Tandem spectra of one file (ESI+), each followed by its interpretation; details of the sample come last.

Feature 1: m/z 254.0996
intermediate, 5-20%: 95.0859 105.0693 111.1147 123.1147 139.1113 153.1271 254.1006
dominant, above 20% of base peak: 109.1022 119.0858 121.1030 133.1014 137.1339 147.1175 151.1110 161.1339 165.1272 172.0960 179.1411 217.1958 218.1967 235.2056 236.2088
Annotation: Small ions: 95.0859 C7H11+. RT 421 s.

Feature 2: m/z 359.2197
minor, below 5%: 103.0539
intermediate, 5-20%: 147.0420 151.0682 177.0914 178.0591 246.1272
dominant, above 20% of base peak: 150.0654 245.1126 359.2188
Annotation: Best ion formula, uncertain: C22H31O4+. A better scan would help confirm this. RT 420 s.

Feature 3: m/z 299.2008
dominant, above 20% of base peak: 91.0527 105.0700 [C8H9+] 117.0702 [C9H9+] 129.0684 131.0858 [C10H11+] 133.1017 [C10H13+] 143.0849 [C11H11+] 145.0997 147.1174 [C11H15+] 155.0858 [C12H11+] 159.1167 [C12H15+] 169.0998 171.1132 183.1165 [C14H15+] 197.1313 [C15H17+] 221.1522 [C14H21O2+ (loss of C6H6)] 237.1643 [C18H21+ (loss of C2H6O2)] 265.1976 281.1881 [C20H25O+ (loss of H2O)] 282.1925 283.2020 299.2012 [precursor]
Annotation: Composition C20H27O2+; not identified further. RT 323 s.

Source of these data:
Source: Cyanobacteria
Instrument: maXis
Study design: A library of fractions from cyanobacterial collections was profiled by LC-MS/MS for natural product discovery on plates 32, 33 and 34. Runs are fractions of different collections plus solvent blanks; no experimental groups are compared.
Study: Cyanobacteria Plate 32 33 34
MassIVE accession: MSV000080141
